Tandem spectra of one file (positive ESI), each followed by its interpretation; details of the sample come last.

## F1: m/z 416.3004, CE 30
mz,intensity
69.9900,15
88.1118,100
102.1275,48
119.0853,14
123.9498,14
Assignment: Tentative composition C22H42NO6+. A better scan would help confirm this. The spectrum may be mixed. RT 20.1 min.
Annotated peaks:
88.1118 = C5H14N+
102.1275 = C6H16N+
119.0853 = C9H11+

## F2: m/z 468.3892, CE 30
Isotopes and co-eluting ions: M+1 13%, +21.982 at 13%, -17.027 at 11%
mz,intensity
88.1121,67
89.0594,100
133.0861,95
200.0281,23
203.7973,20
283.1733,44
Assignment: Tentative composition C24H54NO7+. Likely class: Organooxygen compounds. RT 20.1 min.

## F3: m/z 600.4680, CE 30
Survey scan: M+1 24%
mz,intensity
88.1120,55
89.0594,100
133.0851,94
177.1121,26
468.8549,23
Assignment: Tentative composition C30H66NO10+. Likely class: Organooxygen compounds. RT 20.1 min.
Annotated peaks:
89.0594 = C4H9O2+
133.0851 = C6H13O3+
177.1121 = C8H17O4+

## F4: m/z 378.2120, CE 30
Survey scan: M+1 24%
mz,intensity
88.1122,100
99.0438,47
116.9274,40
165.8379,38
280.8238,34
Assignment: Tentative composition C17H32NO8+. A better scan would help confirm this. RT 20.1 min.
Annotated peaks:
88.1122 = C5H14N+
99.0438 = C5H7O2+

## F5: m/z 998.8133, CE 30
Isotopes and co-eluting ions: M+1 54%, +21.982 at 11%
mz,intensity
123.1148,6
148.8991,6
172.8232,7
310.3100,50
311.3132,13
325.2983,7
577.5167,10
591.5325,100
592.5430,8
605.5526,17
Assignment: C58H113NO9P+; most likely C58H112NO9P as [M+H]+. No structure assigned. Likely class: Glycerophospholipids. RT 20.1 min.
Structure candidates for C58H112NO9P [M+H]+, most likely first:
CCCCCCCCC=CCCCCCCCC(=O)OC(COC(=O)CCCCCCCCCCCCCCCC)COP(=O)(O)OCCNC(=O)CCCCCCCCCCCCCCCCC: 11%
CCCCCCCCC=CCCCCCCCC(=O)OCC(COP(=O)(O)OCCNC(=O)CCCCCCCCCCCCCCCCC)OC(=O)CCCCCCCCCCCCCCCC: 8%
not listed: 81%
Annotated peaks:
310.3100 = C20H40NO+
577.5167 = C37H69O4+
591.5325 = C38H71O4+
592.5430 = C34H75NO4P+

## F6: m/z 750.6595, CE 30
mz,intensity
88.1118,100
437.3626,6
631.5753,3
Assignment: Tentative composition C46H88NO6+. The spectrum may be mixed. RT 20.1 min.
Annotated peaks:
437.3626 = C27H49O4+

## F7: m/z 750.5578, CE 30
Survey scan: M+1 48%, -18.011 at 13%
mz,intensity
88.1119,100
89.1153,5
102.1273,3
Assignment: Formula candidates: C47H77NO4P+ 0.28. Fragments with one fitting formula: 88.1119 C5H14N+. RT 20.1 min.

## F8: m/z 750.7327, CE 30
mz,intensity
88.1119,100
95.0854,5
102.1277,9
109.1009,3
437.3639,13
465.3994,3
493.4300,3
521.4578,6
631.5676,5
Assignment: Formula candidates: C48H96NO4+ 0.55. Assuming C48H96NO4+: fragments: 102.1277 C6H16N+, 95.0854 C7H11+, 88.1119 C5H14N+. The spectrum may be mixed. RT 20.0 min.

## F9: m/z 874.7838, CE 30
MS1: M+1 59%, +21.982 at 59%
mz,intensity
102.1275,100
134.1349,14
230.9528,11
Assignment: Tentative composition C55H104NO6+. Likely class: Glycerolipids. A better scan would help confirm this. RT 20.1 min.

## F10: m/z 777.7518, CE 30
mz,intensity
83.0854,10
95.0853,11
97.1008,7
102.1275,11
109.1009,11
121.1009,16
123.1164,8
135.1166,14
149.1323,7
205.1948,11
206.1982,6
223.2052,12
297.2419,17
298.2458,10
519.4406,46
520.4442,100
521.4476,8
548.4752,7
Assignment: Fragments with one fitting formula: 149.1323 C11H17+, 135.1166 C10H15+, 123.1164 C9H15+, 121.1009 C9H13+, 109.1009 C8H13+, 102.1275 C6H16N+, 97.1008 C7H13+, 95.0853 C7H11+, 83.0854 C6H11+. The spectrum may be mixed. RT 20.0 min.

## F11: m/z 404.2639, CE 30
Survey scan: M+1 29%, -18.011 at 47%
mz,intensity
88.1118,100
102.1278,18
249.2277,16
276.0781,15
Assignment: Tentative composition C20H38NO7+. A better scan would help confirm this. RT 20.0 min.
Annotated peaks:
88.1118 = C5H14N+
102.1278 = C6H16N+

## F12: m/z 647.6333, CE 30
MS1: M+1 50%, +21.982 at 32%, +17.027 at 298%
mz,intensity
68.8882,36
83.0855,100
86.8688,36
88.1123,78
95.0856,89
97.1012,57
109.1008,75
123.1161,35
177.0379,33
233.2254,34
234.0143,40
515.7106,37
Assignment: Tentative composition C43H83O3+. This ion alone may not settle the call. RT 20.1 min.
Annotated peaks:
83.0855 = C6H11+
95.0856 = C7H11+
97.1012 = C7H13+
109.1008 = C8H13+
123.1161 = C9H15+
233.2254 = C17H29+

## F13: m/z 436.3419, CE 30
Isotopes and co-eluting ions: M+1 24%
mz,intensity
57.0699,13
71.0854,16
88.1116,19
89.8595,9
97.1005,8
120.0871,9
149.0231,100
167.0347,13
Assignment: C26H46NO4+; most likely C26H42O4 as [M+NH4]+. No structure assigned. Likely class: Benzene and substituted derivatives. RT 20.0 min.
Structure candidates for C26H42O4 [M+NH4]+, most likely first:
Dinonyl phthalate, CCCCCCCCCOC(=O)c1ccccc1C(=O)OCCCCCCCCC: 11%
Octyl decyl phthalate, CCCCCCCCCCOC(=O)c1ccccc1C(=O)OCCCCCCCC: 5%
1-O-heptyl 2-O-undecyl benzene-1,2-dicarboxylate, CCCCCCCCCCCOC(=O)c1ccccc1C(=O)OCCCCCCC: 4%
bis(2-ethylheptyl) benzene-1,2-dicarboxylate, CCCCCC(CC)COC(=O)c1ccccc1C(=O)OCC(CC)CCCCC: 3%
not listed: 77%
Annotated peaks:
57.0699 = C4H9+
71.0854 = C5H11+
97.1005 = C7H13+
149.0231 = C8H5O3+

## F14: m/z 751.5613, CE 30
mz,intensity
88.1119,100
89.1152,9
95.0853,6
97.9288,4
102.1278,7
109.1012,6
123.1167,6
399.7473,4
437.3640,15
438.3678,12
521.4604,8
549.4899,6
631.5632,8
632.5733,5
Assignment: Fragments with one fitting formula: 123.1167 C9H15+, 109.1012 C8H13+, 102.1278 C6H16N+, 95.0853 C7H11+, 88.1119 C5H14N+. The spectrum may be mixed. RT 20.0 min.

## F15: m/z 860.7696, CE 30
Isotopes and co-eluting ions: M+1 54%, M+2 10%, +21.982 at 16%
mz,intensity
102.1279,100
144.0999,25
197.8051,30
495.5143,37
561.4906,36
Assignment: The ion is C54H102NO6+. RT 20.0 min.

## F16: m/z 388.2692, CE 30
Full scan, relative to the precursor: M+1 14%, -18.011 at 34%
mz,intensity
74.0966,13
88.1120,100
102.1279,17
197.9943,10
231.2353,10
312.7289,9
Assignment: Tentative composition C20H38NO6+. A better scan would help confirm this. RT 20.0 min.
Annotated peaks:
74.0966 = C4H12N+
88.1120 = C5H14N+
102.1279 = C6H16N+

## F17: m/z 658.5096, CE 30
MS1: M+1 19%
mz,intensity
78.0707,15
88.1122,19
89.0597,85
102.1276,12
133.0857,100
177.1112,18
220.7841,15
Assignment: Tentative composition C33H72NO11+. Likely class: Organooxygen compounds. RT 20.1 min.
Structure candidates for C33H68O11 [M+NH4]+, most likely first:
C13-Alcohol-10-ethoxylate, CCCCCCCCCCCCCOCCOCCOCCOCCOCCOCCOCCOCCOCCOCCO: 16%
not listed: 84%
Annotated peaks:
89.0597 = C4H9O2+
133.0857 = C6H13O3+
177.1112 = C8H17O4+

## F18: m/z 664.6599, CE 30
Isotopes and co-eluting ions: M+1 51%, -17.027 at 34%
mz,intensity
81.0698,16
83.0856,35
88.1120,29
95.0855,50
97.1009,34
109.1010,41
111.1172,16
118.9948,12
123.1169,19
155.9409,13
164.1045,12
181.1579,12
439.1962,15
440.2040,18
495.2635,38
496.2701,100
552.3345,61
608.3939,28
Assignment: Tentative composition C43H86NO3+. A better scan would help confirm this. Some main peaks are unassigned, so the spectrum may be mixed. RT 20.0 min.

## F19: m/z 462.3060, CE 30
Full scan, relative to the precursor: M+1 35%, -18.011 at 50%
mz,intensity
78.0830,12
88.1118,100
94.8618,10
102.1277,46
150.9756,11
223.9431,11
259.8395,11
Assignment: Formula candidates: C23H44NO8+ 0.39. Fragments with one fitting formula: 102.1277 C6H16N+, 88.1118 C5H14N+. RT 20.0 min.

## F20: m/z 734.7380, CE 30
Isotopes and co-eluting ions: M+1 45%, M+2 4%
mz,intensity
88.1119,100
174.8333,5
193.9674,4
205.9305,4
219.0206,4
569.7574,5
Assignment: Formula candidates: C48H96NO3+ 0.60. Fragments with one fitting formula: 88.1119 C5H14N+. RT 20.1 min.

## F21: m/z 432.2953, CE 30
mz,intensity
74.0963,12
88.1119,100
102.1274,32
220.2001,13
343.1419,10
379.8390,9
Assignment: Tentative composition C22H42NO7+. The spectrum may be mixed. RT 20.1 min.

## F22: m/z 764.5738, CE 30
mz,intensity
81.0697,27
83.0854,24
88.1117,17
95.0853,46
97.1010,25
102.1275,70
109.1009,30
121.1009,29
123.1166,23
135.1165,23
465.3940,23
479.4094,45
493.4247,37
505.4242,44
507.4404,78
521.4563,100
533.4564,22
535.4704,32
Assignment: Fragments with one fitting formula: 135.1165 C10H15+, 123.1166 C9H15+, 121.1009 C9H13+, 109.1009 C8H13+, 102.1275 C6H16N+, 97.1010 C7H13+, 95.0853 C7H11+, 88.1117 C5H14N+, 83.0854 C6H11+, 81.0697 C6H9+. The spectrum may be mixed. RT 20.1 min.

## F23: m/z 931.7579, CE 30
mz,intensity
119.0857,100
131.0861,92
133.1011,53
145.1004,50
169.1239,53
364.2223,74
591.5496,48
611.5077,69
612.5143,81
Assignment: The ion is C60H100NO6+. Likely class: Glycerolipids. What was isolated is the M+1 isotope of that ion. RT 20.1 min.

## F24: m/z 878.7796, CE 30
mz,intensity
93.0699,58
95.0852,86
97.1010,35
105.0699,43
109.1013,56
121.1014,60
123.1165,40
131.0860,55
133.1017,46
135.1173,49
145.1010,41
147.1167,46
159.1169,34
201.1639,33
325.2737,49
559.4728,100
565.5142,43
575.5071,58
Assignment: Tentative composition C54H104NO7+. A better scan would help confirm this. The spectrum may be mixed. RT 20.1 min.
Annotated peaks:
93.0699 = C7H9+
95.0852 = C7H11+
97.1010 = C7H13+
105.0699 = C8H9+
109.1013 = C8H13+
121.1014 = C9H13+
123.1165 = C9H15+
131.0860 = C10H11+
133.1017 = C10H13+
135.1173 = C10H15+
145.1010 = C11H13+
147.1167 = C11H15+
159.1169 = C12H15+
201.1639 = C15H21+
325.2737 = C20H37O3+

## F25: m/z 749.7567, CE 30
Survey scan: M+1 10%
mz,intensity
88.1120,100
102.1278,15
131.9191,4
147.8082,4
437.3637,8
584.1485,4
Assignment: Tentative composition C49H98NO3+. What was isolated is the M+1 isotope of that ion. RT 20.1 min.

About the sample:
Organism: Caenorhabditis elegans
Acquired on: Thermo Orbitrap ID-X Tribrid
Medium: NGM plates with OP50, 51 mM NaCl
Genotype: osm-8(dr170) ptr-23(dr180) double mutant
Method: positive mode lipidomics, C18
Material: whole worms (day 1 adults)
Time: day 1 adult
This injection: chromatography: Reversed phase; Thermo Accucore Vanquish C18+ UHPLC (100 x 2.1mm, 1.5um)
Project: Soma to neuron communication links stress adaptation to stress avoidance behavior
